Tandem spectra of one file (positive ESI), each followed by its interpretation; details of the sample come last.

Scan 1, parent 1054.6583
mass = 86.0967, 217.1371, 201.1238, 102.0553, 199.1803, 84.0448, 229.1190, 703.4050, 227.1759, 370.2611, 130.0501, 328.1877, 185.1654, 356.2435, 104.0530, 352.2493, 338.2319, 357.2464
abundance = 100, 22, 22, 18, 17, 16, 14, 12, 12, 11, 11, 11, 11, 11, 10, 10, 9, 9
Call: By mass alone: 130.0501 C5H8NO3+, 102.0553 C4H8NO2+, 86.0967 C5H12N+, 84.0448 C4H6NO+. Often a marker: 86.0967 (leucine or isoleucine immonium), 84.0448 (glutamate or glutamine fragment); isomers are possible. Retention time: 342 s.

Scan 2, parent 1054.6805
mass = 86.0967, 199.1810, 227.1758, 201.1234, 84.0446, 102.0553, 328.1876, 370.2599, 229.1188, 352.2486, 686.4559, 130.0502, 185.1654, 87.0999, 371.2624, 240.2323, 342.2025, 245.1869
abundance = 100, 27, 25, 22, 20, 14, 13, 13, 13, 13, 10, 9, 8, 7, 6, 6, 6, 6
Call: Tentative composition C54H93N7NaO12+. This ion alone may not settle the call. Retention time: 343 s.
Peak assignments: 84.0446 C4H6NO+; 86.0967 C5H12N+; 102.0553 C4H8NO2+; 130.0502 C5H8NO3+; 185.1654 C10H21N2O+; 199.1810 C11H23N2O+; 201.1234 C9H17N2O3+; 227.1758 C12H23N2O2+; 229.1188 C10H17N2O4+; 240.2323 C15H30NO+

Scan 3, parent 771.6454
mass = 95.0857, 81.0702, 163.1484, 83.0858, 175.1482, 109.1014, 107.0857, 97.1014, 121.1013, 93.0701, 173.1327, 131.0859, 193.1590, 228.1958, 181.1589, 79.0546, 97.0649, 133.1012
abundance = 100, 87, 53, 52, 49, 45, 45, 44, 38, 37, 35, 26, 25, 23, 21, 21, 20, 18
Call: By mass alone: 173.1327 C13H17+, 163.1484 C12H19+, 133.1012 C10H13+, 131.0859 C10H11+, 121.1013 C9H13+, 109.1014 C8H13+, 107.0857 C8H11+, 97.1014 C7H13+, 97.0649 C6H9O+, 95.0857 C7H11+, 93.0701 C7H9+, 83.0858 C6H11+, 81.0702 C6H9+, 79.0546 C6H7+. Retention time: 347 s.

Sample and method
Organism: Bacillus subtilis
Acquired on: Q Exactive
Data set: Bacillus-Fungus interaction IV
